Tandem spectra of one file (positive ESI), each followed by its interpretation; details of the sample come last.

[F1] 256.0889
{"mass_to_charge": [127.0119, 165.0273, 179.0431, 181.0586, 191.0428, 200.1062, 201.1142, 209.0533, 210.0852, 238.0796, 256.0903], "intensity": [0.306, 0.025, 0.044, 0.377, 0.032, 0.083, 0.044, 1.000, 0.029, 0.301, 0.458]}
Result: Neutral losses: H2O to 238.0796, C2H5NO2 to 181.0586. Candidate ion formulas, none certain: C8H15N3NaO5+ (87% of fragment height). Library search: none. Retention time: 6.2 min.

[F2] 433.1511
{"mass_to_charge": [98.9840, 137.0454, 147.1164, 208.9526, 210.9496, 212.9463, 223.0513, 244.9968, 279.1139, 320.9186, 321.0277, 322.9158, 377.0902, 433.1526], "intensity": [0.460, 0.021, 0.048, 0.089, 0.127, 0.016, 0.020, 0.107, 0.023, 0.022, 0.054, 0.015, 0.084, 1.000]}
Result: Neutral losses: C4H8 to 377.0902. Fragments with one fitting formula: 147.1164 C11H15+. Formula: undetermined. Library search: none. Retention time: 7.2 min.

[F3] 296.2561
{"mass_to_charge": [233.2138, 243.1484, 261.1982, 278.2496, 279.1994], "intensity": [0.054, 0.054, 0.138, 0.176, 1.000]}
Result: The ion is C18H34NO2+. A better scan would help confirm this. Some main peaks are unassigned, so the spectrum may be mixed. Retention time: 6.9 min.

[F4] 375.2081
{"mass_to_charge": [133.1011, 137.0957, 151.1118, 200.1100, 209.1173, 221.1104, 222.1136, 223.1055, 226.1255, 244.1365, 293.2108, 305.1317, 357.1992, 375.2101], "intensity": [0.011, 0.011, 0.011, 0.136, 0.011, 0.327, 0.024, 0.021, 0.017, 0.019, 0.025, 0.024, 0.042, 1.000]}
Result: Neutral losses: H2O to 357.1992. Candidate ion formulas, none certain: C21H31N2O2S+ (79% of fragment height). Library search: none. Retention time: 5.9 min.

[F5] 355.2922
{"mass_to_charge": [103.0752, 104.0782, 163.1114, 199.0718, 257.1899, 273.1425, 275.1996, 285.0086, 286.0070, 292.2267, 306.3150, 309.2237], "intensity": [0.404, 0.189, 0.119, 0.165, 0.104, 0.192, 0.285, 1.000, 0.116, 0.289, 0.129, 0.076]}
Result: Reads as siloxane background ion. Retention time: 7.0 min.

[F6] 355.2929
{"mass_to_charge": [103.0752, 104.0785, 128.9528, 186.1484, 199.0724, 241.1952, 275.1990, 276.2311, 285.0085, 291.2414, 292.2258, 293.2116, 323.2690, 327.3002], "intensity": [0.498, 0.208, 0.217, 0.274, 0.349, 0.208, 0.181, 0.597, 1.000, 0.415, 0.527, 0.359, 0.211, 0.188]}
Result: Reads as siloxane background ion. A better scan would help confirm this. Retention time: 8.1 min.

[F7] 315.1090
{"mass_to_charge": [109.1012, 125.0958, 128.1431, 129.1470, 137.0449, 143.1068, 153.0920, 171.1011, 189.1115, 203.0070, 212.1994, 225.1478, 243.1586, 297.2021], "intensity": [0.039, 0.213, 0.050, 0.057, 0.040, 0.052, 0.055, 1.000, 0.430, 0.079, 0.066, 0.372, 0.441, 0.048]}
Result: Fragments with one fitting formula: 143.1068 C8H15O2+, 128.1431 C8H18N+, 125.0958 C8H13O+. Formula: undetermined. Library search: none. Retention time: 5.6 min.

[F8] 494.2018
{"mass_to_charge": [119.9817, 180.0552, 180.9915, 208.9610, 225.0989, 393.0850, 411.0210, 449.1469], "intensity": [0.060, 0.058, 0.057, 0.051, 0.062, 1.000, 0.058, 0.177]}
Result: Neutral losses: C2H7N to 449.1469. Candidate ion formulas, none certain: C19H39NNaO8P2+ (92% of fragment height). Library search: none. Retention time: 6.2 min.

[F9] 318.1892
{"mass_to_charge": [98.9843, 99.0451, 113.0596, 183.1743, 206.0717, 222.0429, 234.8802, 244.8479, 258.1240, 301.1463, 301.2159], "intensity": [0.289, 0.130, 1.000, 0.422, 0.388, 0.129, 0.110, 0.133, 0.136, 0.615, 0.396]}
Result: Ion formula probably C15H28NO6+. A better scan would help confirm this. Retention time: 7.5 min.

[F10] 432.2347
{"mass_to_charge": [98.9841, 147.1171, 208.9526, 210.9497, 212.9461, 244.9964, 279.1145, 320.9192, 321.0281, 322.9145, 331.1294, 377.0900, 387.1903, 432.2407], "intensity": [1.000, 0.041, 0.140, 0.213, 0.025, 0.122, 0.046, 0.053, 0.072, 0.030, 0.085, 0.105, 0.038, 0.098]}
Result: Ion formula probably C24H34NO6+. A better scan would help confirm this. Some main peaks are unassigned, so the spectrum may be mixed. Retention time: 8.2 min.

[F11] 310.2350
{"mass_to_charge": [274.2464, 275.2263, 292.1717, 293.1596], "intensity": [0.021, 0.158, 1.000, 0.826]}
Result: The ion is C18H32NO3+. A better scan would help confirm this. Some main peaks are unassigned, so the spectrum may be mixed. Retention time: 7.0 min.

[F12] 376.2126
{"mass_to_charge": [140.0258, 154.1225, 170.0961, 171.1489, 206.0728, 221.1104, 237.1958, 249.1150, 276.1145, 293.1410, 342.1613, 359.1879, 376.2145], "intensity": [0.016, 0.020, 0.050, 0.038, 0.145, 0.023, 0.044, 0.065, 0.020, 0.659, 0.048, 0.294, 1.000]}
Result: Neutral losses: NH3 to 359.1879. Ion C21H31ClN3O+, likely [M+H]+ of C21H30ClN3O; structure open. Retention time: 5.9 min.

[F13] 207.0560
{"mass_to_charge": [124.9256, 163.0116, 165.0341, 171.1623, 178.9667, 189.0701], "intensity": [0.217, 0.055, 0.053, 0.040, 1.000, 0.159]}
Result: The ion is C12H12ClO+. A better scan would help confirm this. Some main peaks are unassigned, so the spectrum may be mixed. Retention time: 5.6 min.

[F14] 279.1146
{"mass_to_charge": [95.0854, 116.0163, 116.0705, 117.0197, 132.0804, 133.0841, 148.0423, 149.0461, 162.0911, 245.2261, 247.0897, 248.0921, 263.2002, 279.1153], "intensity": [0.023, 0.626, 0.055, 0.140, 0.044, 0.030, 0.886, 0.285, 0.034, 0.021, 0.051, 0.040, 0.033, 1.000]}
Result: Candidate ion formulas, none certain: C14H19N2O2S+ (70% of fragment height). The first would be C14H18N2O2S as [M+H]+. Under C14H19N2O2S+: assigned ions: 148.0423 C5H10NO2S+, 116.0705 C5H10NO2+, 116.0163 C4H6NOS+. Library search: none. Retention time: 7.6 min.

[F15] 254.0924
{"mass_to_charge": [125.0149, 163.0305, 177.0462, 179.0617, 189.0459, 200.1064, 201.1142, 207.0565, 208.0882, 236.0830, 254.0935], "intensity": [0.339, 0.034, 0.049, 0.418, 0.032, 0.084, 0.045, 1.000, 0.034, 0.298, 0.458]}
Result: Neutral losses: H2O to 236.0830, C2H5NO2 to 179.0617. Fragment formulas: 236.0830 C13H15ClNO+, 207.0565 C12H12ClO+, 200.1064 C13H14NO+, 179.0617 C11H12Cl+, 177.0462 C11H10Cl+, 125.0149 C7H6Cl+. Tentatively 2-(2-chlorophenyl)-2-[hydroxy(methyl)amino]cyclohexan-1-one, CN(O)C1(c2ccccc2Cl)CCCCC1=O (C13H16ClNO2, [M+H]+). Likely class: Benzene and substituted derivatives. Retention time: 6.4 min.
Chance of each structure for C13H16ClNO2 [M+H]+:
  2-(2-chlorophenyl)-2-[hydroxy(methyl)amino]cyclohexan-1-one, CN(O)C1(c2ccccc2Cl)CCCCC1=O 0.56
  Cyclohexanone, 2-(2-chlorophenyl)-6-hydroxy-2-(methylamino), CNC1(c2ccccc2Cl)CCCC(O)C1=O 0.14
  other 0.30

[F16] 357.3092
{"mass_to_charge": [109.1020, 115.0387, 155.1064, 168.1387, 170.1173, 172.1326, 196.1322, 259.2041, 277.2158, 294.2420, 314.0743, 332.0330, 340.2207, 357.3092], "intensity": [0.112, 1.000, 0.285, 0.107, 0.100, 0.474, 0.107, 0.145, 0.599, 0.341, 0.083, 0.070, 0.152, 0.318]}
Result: Candidate ion formulas, none certain: C20H41N2O3+ (52% of fragment height). The first would be C20H40N2O3 as [M+H]+. Under C20H41N2O3+: fragments: 172.1326 C9H18NO2+, 115.0387 C5H7O3+. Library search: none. Retention time: 8.0 min.

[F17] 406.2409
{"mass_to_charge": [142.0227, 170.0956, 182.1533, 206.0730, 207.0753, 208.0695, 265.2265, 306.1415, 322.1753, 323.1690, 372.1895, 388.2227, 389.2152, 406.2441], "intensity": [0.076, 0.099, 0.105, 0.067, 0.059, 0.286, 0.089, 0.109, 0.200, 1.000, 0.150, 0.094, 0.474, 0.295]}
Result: Neutral losses: NH3 to 389.2152. Fragments with one fitting formula: 170.0956 C12H12N+. Formula: undetermined. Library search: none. Retention time: 7.8 min.

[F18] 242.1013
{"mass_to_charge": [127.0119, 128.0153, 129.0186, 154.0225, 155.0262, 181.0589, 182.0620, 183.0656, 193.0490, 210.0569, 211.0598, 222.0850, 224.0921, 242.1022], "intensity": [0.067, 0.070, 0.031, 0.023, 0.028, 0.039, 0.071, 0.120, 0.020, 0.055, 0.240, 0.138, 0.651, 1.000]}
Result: Neutral losses: H2O to 224.0921, CH5N to 211.0598. Ion formula probably C11H16NO5+. A better scan would help confirm this. Retention time: 6.4 min.

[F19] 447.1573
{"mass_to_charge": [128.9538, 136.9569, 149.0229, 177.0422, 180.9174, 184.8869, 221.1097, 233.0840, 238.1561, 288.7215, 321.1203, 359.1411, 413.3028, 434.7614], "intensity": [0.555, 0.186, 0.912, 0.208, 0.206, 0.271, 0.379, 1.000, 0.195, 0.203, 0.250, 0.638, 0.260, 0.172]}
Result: Ion formula probably C24H29Cl2N2O2+. Another ion of the same compound would help confirm this. Retention time: 5.8 min.

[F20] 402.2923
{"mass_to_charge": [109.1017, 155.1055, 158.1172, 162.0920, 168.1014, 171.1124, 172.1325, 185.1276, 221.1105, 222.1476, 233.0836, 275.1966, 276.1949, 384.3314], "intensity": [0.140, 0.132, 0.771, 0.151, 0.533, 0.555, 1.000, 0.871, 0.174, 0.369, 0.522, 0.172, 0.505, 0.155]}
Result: Fragments with one fitting formula: 158.1172 C8H16NO2+, 109.1017 C8H13+. Formula: undetermined. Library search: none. Retention time: 6.2 min.

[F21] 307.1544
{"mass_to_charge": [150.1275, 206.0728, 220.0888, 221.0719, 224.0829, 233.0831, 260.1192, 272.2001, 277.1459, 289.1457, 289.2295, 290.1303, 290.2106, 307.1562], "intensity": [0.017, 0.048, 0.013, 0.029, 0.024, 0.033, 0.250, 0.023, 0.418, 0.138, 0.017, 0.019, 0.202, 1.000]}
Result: Neutral losses: H2O to 289.1457, CH2O to 277.1459. Peaks explained: 277.1459 C16H22ClN2+, 260.1192 C16H19ClN+. Ion formula probably C17H24ClN2O+. Retention time: 7.9 min.

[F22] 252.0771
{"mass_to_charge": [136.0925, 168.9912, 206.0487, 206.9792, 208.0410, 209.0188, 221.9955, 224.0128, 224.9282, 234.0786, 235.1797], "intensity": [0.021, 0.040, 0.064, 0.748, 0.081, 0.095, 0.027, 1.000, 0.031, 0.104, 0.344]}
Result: The ion is C13H15ClNO2+. A better scan would help confirm this. Some main peaks are unassigned, so the spectrum may be mixed. Retention time: 6.0 min.

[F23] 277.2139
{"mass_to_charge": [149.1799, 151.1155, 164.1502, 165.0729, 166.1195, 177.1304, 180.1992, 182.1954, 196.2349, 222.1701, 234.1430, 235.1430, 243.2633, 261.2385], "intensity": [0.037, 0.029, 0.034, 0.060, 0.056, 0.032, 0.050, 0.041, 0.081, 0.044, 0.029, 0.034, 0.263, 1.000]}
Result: The ion is C18H29O2+. A better scan would help confirm this. Some main peaks are unassigned, so the spectrum may be mixed. Retention time: 6.8 min.

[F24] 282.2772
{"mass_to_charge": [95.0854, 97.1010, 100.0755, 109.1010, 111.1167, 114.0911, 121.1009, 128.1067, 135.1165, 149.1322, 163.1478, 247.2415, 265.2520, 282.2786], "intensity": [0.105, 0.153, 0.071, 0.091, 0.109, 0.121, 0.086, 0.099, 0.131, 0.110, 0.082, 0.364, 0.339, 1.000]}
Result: Neutral losses: NH3 to 265.2520, H2O + NH3 to 247.2415. Assigned ions: 265.2520 C18H33O+, 247.2415 C18H31+, 135.1165 C10H15+, 97.1010 C7H13+. A weak lead: FA 18:1 amide, C18H35NO, [M+H]+. Retention time: 7.7 min.

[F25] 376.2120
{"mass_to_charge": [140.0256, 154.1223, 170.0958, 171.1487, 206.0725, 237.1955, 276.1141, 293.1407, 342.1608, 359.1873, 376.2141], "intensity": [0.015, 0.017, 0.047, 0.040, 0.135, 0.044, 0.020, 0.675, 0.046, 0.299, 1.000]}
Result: Neutral losses: NH3 to 359.1873. Fragment formulas: 359.1873 C21H28ClN2O+, 293.1407 C16H22ClN2O+. Ion C21H31ClN3O+, likely [M+H]+ of C21H30ClN3O; structure open. Retention time: 6.9 min.

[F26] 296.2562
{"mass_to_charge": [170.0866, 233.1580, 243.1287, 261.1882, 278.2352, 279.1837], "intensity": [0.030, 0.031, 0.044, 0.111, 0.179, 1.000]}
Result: Ion formula probably C18H34NO2+. Another ion of the same compound would help confirm this. Some main peaks are unassigned, so the spectrum may be mixed. Retention time: 8.0 min.

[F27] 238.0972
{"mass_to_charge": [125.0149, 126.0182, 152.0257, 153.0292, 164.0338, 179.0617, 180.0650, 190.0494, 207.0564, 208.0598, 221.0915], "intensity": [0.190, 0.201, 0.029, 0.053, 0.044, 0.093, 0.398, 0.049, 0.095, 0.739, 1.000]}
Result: Main product ions: 207.0564 C12H12ClO+, 179.0617 C11H12Cl+, 125.0149 C7H6Cl+. The ion is C13H17ClNO+. Some main peaks are unassigned, so the spectrum may be mixed. Retention time: 6.3 min.

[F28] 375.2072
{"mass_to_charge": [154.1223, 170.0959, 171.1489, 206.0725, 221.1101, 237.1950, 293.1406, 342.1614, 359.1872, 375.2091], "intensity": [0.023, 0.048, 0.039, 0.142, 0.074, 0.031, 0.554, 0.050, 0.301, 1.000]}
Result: Fragments with one fitting formula: 171.1489 C9H19N2O+, 170.0959 C12H12N+. Formula: undetermined. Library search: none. Retention time: 6.9 min.

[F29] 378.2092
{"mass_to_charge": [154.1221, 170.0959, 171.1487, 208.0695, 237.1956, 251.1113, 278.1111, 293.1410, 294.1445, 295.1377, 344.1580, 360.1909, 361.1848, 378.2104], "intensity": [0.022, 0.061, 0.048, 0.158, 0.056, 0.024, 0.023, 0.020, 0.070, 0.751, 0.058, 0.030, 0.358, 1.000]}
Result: Neutral losses: NH3 to 361.1848. Fragments with one fitting formula: 170.0959 C12H12N+. Formula: undetermined. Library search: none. Retention time: 5.9 min.

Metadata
Organism or sample type: Mus musculus
MS platform: LTQ Orbitrap Velos
Sample: method: LC-MS/MS lipidomics, positive mode, C18 150 mm; material: brain cortex; strain: C57BL/6J; extract: MPLEx chloroform/methanol, lipid phase; time: 1 days; treatment: wild-type West Nile virus
Study: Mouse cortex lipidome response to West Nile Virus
Tags: omics, lipidomics, WNV
